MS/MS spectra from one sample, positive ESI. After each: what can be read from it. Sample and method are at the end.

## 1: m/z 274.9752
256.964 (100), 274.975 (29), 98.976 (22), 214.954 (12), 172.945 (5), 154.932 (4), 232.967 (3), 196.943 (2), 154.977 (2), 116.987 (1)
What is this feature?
Likely inorganic or metal-containing ion. Elutes at 1113 s.

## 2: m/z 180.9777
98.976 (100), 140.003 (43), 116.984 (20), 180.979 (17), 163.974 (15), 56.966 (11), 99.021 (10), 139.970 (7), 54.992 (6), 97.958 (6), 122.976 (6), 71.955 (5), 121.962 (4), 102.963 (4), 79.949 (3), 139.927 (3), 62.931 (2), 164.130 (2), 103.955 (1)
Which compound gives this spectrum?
Likely inorganic or metal-containing ion. Elutes at 579 s.

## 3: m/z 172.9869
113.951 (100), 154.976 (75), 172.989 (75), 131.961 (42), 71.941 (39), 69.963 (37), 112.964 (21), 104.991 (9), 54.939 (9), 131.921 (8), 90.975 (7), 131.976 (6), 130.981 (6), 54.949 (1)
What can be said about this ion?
Likely inorganic or metal-containing ion. Elutes at 686 s.

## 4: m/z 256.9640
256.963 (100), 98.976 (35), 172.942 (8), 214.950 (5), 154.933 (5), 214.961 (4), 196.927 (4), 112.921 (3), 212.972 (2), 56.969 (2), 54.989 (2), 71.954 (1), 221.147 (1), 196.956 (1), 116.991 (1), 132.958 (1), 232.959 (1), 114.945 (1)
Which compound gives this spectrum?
Likely inorganic or metal-containing ion. Elutes at 1087 s.

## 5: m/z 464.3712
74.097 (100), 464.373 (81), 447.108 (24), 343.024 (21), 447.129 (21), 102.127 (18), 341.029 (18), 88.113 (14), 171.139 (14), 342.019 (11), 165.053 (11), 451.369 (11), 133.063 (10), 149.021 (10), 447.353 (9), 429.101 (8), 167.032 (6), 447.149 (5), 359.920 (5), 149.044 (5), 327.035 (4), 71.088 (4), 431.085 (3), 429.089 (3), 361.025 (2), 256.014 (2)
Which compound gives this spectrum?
Tentative composition C28H50NO4+. A better scan would help confirm this. Elutes at 682 s.

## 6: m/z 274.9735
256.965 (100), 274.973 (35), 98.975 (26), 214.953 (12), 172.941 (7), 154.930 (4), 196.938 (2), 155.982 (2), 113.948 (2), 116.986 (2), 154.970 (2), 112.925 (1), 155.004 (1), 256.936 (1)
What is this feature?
Likely inorganic or metal-containing ion. Elutes at 1100 s.

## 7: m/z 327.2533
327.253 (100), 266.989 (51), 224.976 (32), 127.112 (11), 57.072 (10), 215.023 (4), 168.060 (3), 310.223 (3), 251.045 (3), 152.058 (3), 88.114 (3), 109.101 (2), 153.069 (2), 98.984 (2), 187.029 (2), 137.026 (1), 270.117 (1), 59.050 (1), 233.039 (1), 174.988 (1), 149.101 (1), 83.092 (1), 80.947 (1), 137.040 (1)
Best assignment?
Tentative composition C19H35O4+. Possibly formed in the source. Elutes at 664 s.

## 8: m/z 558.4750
88.112 (100), 397.300 (46), 558.475 (34, precursor), 327.253 (23, C19H35O4+), 369.265 (23), 355.292 (23), 59.061 (13), 383.316 (11, C23H43O4+), 155.146 (5)
What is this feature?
Tentative composition C32H64NO6+. Elutes at 654 s.

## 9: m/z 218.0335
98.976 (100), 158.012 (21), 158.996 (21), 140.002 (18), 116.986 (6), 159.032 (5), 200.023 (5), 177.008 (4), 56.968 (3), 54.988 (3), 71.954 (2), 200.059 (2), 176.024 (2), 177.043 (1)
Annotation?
Reads as calcium adduct ion (CaC6H12NO5+). Elutes at 1085 s.

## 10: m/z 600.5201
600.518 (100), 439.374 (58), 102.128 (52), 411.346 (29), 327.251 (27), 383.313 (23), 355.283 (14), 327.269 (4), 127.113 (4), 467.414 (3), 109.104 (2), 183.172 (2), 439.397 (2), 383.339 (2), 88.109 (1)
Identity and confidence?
Tentative composition C35H70NO6+. The call may need more than this one scan. Elutes at 674 s.

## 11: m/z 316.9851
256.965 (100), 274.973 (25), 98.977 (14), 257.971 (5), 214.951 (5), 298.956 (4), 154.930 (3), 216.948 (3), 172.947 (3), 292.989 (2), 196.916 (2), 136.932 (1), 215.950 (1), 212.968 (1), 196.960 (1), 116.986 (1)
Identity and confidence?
Likely inorganic or metal-containing ion. Elutes at 1110 s.

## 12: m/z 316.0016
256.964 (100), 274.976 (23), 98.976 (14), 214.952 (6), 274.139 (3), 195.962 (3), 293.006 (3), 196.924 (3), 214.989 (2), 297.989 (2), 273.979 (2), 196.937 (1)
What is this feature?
Likely inorganic or metal-containing ion. Elutes at 1098 s.

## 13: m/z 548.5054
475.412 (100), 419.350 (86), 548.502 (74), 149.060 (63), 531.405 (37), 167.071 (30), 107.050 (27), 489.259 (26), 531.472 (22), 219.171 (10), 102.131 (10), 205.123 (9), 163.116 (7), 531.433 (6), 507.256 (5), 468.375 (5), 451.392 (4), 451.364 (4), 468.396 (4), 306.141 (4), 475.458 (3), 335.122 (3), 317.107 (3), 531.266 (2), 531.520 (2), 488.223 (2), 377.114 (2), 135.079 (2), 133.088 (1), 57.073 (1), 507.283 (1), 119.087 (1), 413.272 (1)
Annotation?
The ion is C35H66NO3+. A better scan would help confirm this. Elutes at 590 s.

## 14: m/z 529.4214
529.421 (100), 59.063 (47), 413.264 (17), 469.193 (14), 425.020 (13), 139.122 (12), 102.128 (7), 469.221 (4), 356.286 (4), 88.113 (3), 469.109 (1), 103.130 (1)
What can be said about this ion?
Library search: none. No confident formula. Small ions: 102.128 C6H16N+, 88.113 C5H14N+. Elutes at 801 s.

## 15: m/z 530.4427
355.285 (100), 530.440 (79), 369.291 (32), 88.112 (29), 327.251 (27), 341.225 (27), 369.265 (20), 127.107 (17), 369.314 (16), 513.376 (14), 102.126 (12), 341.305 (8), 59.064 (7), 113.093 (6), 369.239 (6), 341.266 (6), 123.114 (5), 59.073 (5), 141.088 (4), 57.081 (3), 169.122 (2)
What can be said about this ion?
Tentative composition C30H60NO6+. Elutes at 673 s.

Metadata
Sample origin: Homo sapiens
Material: vitreous body
Method: positive mode
Clinical group: proliferative diabetic retinopathy
Project: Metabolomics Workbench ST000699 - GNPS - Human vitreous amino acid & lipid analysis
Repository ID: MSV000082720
